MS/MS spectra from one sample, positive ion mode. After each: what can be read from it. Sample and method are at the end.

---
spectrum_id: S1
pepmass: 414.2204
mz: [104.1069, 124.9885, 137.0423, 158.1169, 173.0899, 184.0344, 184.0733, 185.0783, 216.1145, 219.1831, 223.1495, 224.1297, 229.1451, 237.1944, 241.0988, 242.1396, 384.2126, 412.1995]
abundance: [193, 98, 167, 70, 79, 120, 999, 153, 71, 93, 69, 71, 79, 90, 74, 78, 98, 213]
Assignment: A weak lead: LPC 9:0;O, C17H36NO8P, [M+H]+. A better scan would help confirm this. Observed at 3.0 min.
Peaks: m/z 104.1069 C5H14NO+; m/z 158.1169 C8H16NO2+; m/z 184.0733 C5H15NO4P+; m/z 223.1495 C17H19+; m/z 224.1297 C12H18NO3+; m/z 384.2126 C16H35NO7P+ loss of CH2O

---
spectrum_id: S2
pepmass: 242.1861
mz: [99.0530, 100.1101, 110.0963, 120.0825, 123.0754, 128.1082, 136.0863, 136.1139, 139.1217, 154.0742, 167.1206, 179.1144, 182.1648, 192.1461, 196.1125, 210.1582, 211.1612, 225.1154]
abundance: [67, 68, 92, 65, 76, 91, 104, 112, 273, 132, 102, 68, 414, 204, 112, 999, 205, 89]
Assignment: Neutral losses: C2H4O2 to 182.1648. By mass alone: 128.1082 C7H14NO+, 110.0963 C7H12N+. Candidate ion formulas, none certain: C12H24N3O2+ (score 0.12, explains 42%). Observed at 3.0 min.

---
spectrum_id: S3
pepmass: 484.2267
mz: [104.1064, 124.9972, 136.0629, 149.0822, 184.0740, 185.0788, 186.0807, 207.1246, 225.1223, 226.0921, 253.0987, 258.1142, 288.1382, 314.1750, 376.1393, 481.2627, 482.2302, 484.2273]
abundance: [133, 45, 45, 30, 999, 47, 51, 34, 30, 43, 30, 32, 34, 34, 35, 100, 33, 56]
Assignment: A weak lead: PC 12:1;O2, C20H38NO10P, [M+H]+. A better scan would help confirm this. Observed at 3.0 min.
Peaks: m/z 104.1064 C5H14NO+; m/z 226.0921 C7H16NO7+; m/z 484.2273 C20H39NO10P+ (precursor)

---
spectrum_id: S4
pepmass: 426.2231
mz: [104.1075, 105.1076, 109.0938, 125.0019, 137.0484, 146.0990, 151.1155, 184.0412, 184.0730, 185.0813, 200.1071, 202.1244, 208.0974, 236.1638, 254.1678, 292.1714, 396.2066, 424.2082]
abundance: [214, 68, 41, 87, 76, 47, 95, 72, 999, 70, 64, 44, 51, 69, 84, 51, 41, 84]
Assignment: Ion formula probably C18H37NO8P+. Class: Glycerophospholipids. Observed at 3.2 min.
Peaks: m/z 104.1075 C5H14NO+; m/z 184.0730 C5H15NO4P+; m/z 185.0813 C9H13O4+; m/z 200.1071 C13H14NO+; m/z 208.0974 C11H14NO3+
Chance of each structure for C18H36NO8P [M+H]+: 30% PC(5:0/5:0), CCCCC(=O)OCC(COP(=O)([O-])OCC[N+](C)(C)C)OC(=O)CCCC; 70% other

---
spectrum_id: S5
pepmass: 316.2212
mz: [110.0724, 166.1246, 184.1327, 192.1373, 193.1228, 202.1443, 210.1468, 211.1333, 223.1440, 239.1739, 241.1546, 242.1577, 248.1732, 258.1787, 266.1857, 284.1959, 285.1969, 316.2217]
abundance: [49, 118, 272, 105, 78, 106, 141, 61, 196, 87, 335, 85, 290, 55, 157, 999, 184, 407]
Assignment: Neutral losses: CH4O to 284.1959. Candidate ion formulas, none certain: C15H30N3O4+ (score 0.19, explains 86%). Observed at 3.2 min.

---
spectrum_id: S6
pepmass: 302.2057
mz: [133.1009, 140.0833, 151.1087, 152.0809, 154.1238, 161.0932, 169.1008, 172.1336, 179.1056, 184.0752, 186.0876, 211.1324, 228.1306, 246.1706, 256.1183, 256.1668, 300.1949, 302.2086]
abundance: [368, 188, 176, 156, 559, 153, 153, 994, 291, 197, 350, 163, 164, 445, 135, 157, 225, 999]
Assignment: By mass alone: 154.1238 C9H16NO+. Candidate ion formulas, none certain: C14H28N3O4+ (score 0.22, explains 83%). Observed at 3.2 min.

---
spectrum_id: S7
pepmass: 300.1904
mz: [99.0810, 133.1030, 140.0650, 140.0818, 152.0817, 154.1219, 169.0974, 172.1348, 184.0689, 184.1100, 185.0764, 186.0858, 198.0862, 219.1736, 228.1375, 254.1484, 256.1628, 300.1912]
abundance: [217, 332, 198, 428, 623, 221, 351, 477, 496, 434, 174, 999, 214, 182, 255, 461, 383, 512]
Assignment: Neutral losses: C2H6O to 254.1484. Observed at 3.2 min.

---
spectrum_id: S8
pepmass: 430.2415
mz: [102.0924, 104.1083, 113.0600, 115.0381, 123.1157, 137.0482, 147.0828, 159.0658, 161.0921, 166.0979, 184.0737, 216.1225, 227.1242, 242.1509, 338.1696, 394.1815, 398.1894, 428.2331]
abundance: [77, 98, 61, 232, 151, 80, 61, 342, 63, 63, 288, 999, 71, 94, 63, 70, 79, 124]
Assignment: [M+H]+ of C21H35NO8, probably COC(=O)CCC(=O)OCCN1C(C)(C)CC(OC(=O)CCC(=O)OC)CC1(C)C. A better scan would help confirm this. Observed at 3.3 min.
Peaks: m/z 102.0924 C5H12NO+; m/z 104.1083 C5H14NO+; m/z 113.0600 C6H9O2+; m/z 115.0381 C5H7O3+; m/z 123.1157 C9H15+; m/z 159.0658 C7H11O4+; m/z 184.0737 C12H10NO+; m/z 216.1225 C10H18NO4+
Chance of each structure for C21H35NO8 [M+H]+: 73% COC(=O)CCC(=O)OCCN1C(C)(C)CC(OC(=O)CCC(=O)OC)CC1(C)C; 27% other

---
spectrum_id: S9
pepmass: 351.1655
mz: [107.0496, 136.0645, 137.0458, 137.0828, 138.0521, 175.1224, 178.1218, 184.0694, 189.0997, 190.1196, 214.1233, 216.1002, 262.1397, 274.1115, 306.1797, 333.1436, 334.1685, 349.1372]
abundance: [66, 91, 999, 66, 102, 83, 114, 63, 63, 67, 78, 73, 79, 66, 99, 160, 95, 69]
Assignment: Unknown. Observed at 3.3 min.

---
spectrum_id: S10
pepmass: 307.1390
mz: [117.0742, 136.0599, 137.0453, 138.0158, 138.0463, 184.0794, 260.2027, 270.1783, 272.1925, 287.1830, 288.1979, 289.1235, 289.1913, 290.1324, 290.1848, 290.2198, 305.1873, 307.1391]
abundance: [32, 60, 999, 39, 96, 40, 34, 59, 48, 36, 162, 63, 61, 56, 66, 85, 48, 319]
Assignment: Candidate ion formulas, none certain: C14H19N4O4+ (score 0.13, explains 42%). Observed at 3.4 min.

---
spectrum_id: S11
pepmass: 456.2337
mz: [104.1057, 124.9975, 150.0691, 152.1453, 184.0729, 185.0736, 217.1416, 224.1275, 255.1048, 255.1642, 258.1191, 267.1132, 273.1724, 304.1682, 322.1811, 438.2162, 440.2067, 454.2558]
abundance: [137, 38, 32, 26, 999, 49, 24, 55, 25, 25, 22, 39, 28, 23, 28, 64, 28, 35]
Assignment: Ion formula probably C19H39NO9P+. Class: Glycerophospholipids. Observed at 3.5 min.
Peaks: m/z 104.1057 C5H14NO+; m/z 184.0729 C5H15NO4P+; m/z 224.1275 C12H18NO3+

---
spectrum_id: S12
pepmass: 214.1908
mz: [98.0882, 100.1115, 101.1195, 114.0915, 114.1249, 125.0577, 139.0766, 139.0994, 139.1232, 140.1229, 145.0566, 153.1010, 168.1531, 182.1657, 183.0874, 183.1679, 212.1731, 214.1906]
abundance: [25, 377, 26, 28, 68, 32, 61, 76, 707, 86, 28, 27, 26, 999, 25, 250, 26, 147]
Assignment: Neutral losses: CH4O to 182.1657. By mass alone: 139.1232 C8H15N2+, 100.1115 C6H14N+. Candidate ion formulas, none certain: C11H24N3O+ (score 0.18, explains 51%). Observed at 3.6 min.

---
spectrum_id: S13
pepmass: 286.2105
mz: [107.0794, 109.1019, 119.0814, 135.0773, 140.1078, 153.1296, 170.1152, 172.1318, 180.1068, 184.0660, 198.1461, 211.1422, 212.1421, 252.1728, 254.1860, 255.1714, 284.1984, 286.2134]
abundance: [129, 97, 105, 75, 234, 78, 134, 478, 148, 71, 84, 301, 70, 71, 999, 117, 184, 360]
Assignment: Neutral losses: CH4O to 254.1860. By mass alone: 109.1019 C8H13+. Candidate ion formulas, none certain: C14H28N3O3+ (score 0.17, explains 68%). Observed at 3.6 min.

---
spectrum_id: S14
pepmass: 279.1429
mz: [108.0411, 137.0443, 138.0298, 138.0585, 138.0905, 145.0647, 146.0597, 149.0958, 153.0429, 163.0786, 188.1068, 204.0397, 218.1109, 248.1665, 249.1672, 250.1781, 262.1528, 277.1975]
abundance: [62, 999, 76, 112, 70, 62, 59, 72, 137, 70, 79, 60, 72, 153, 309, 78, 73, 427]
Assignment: Ion formula probably C11H20N4NaO3+. Another ion of the same compound would help confirm this. Observed at 3.6 min.
Peaks: m/z 138.0905 C8H12NO+; m/z 146.0597 C9H8NO+

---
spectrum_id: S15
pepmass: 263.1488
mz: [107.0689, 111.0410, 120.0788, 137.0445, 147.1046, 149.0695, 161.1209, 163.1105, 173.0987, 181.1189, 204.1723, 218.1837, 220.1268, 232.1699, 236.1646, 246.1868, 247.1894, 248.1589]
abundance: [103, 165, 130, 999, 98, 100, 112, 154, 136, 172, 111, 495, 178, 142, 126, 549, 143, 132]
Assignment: By mass alone: 107.0689 C4H11O3+. Observed at 3.7 min.

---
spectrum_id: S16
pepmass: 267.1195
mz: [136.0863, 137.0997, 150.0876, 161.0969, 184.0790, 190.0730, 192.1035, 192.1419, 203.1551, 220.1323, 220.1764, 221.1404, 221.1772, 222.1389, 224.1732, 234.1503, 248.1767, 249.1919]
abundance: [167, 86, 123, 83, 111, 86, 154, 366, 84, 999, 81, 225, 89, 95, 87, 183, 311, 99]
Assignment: Ion formula probably C14H19O5+. A better scan would help confirm this. Some main peaks are unassigned, so the spectrum may be mixed. Observed at 3.7 min.

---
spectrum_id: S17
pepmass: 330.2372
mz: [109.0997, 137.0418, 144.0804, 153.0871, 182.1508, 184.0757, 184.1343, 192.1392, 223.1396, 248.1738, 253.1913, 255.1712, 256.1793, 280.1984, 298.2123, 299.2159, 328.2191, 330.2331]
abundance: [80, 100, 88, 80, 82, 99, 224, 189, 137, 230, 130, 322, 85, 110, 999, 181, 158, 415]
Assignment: Likely formula C16H31N3O4 ([M+H]+, ion C16H32N3O4+). A better scan would help confirm this. Observed at 3.7 min.
Peaks: m/z 109.0997 C8H13+; m/z 144.0804 C10H10N+; m/z 153.0871 C4H13N2O4+; m/z 184.1343 C10H18NO2+; m/z 248.1738 C14H22N3O+ loss of C2H10O3; m/z 253.1913 C14H25N2O2+ loss of C2H7NO2; m/z 255.1712 C13H23N2O3+ loss of C3H9NO; m/z 298.2123 C15H28N3O3+ loss of CH4O
Chance of each structure for C16H31N3O4 [M+H]+: 20% Val-Val-Ile, CCC(C)C(NC(=O)C(NC(=O)C(N)C(C)C)C(C)C)C(=O)O; 7% Val-Ile-Val, CCC(C)C(NC(=O)C(N)C(C)C)C(=O)NC(C(=O)O)C(C)C; 5% Val-Val-Leu, CC(C)CC(NC(=O)C(NC(=O)C(N)C(C)C)C(C)C)C(=O)O; 68% other

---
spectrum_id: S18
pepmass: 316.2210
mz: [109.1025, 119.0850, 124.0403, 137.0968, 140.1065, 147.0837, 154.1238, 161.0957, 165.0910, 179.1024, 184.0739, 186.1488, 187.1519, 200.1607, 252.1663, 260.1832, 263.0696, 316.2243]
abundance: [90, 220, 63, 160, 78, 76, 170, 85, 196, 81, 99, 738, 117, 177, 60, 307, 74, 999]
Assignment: By mass alone: 109.1025 C8H13+. Candidate ion formulas, none certain: C15H30N3O4+ (score 0.22, explains 75%). Observed at 3.7 min.

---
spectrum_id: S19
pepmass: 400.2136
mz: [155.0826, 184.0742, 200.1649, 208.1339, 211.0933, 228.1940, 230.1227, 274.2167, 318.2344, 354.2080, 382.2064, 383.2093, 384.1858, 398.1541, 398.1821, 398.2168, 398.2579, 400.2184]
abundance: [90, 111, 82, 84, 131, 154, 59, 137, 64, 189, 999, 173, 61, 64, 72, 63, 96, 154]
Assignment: Neutral losses: CH2O2 to 354.2080. Observed at 3.7 min.

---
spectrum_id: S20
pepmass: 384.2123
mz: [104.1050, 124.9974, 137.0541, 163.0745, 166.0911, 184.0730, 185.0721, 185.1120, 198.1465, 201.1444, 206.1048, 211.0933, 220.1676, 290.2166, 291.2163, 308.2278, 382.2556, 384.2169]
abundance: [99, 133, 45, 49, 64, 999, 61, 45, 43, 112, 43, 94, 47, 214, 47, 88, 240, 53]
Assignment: A weak lead: LPC 8:0, C16H34NO7P, [M+H]+. Observed at 3.8 min.
Peaks: m/z 163.0745 C10H11O2+; m/z 184.0730 C5H15NO4P+; m/z 198.1465 C11H20NO2+; m/z 220.1676 C14H22NO+; m/z 384.2169 C16H35NO7P+ (precursor)

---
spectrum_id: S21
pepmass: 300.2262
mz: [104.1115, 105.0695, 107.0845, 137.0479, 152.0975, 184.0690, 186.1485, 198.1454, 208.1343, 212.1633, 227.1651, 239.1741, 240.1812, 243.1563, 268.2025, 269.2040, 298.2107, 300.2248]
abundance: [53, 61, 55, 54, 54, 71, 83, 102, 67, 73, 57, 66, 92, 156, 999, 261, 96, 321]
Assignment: Candidate ion formulas, none certain: C15H30N3O3+ (score 0.17, explains 68%). Observed at 3.8 min.

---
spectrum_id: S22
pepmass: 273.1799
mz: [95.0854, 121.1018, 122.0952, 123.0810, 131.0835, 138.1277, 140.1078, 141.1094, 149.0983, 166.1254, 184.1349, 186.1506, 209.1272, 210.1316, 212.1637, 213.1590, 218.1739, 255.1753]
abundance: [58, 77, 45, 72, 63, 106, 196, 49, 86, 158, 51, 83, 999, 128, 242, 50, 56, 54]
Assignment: Likely formula C13H24N2O4 ([M+H]+, ion C13H25N2O4+). Class: Carboxylic acids and derivatives. A better scan would help confirm this. Observed at 3.8 min.
Peaks: m/z 95.0854 C7H11+; m/z 121.1018 C9H13+; m/z 122.0952 C8H12N+; m/z 123.0810 C8H11O+; m/z 138.1277 C9H16N+; m/z 140.1078 C8H14NO+; m/z 209.1272 C11H17N2O2+ loss of C2H8O2; m/z 212.1637 C12H22NO2+ loss of CH3NO2; m/z 213.1590 C11H21N2O2+ loss of C2H4O2; m/z 218.1739 C11H24NO3+ loss of C2HNO
Chance of each structure for C13H24N2O4 [M+H]+: 25% N-octanoylglutamine, CCCCCCCC(=O)NC(CCC(N)=O)C(=O)O; 75% other

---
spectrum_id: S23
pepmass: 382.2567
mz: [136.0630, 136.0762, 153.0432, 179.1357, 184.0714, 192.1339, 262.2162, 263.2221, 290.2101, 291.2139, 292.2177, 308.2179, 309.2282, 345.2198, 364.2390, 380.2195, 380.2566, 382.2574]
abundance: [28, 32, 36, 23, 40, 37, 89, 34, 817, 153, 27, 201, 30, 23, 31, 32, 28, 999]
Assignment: Likely formula C21H35NO5 ([M+H]+, ion C21H36NO5+). Observed at 3.8 min.
Peaks: m/z 262.2162 C17H28NO+; m/z 290.2101 C18H28NO2+ loss of C3H8O3; m/z 382.2574 C21H36NO5+ (precursor)

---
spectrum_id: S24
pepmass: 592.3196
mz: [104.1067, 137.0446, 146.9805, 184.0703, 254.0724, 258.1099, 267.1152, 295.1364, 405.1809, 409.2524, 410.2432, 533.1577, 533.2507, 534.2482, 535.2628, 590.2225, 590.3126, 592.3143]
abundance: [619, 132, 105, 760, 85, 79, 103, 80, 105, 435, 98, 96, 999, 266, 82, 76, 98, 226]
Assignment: A weak lead: LPC 18:1;O3, C26H52NO10P, [M+Na]+. Another ion of the same compound would help confirm this. Observed at 3.9 min.
Peaks: m/z 104.1067 C5H14NO+; m/z 137.0446 C4H9O5+; m/z 146.9805 C2H5NaO4P+; m/z 410.2432 C20H38NNaO4P+; m/z 533.2507 C23H43NaO10P+ loss of C3H9N; m/z 535.2628 C23H45NaO10P+ loss of C3H7N

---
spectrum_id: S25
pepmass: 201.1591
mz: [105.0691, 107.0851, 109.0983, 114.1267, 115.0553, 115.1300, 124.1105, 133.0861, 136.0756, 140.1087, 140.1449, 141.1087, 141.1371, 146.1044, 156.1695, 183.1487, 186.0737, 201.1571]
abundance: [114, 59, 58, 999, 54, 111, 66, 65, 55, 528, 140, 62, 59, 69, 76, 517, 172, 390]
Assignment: Ion formula probably C10H21N2O2+. Observed at 3.9 min.
Peaks: m/z 105.0691 C8H9+ loss of C2H12N2O2; m/z 107.0851 C8H11+ loss of C2H10N2O2; m/z 114.1267 C7H16N+ loss of C3H5NO2; m/z 124.1105 C8H14N+ loss of C2H7NO2; m/z 141.1371 C8H17N2+ loss of C2H4O2; m/z 183.1487 C10H19N2O+ loss of H2O; m/z 201.1571 C10H21N2O2+ (precursor)

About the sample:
Source given for the study: animalia
Mass spectrometer: maXis
Preparation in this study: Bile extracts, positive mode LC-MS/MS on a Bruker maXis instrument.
Method: positive mode LC-MS/MS, maXis
Material: bile
Data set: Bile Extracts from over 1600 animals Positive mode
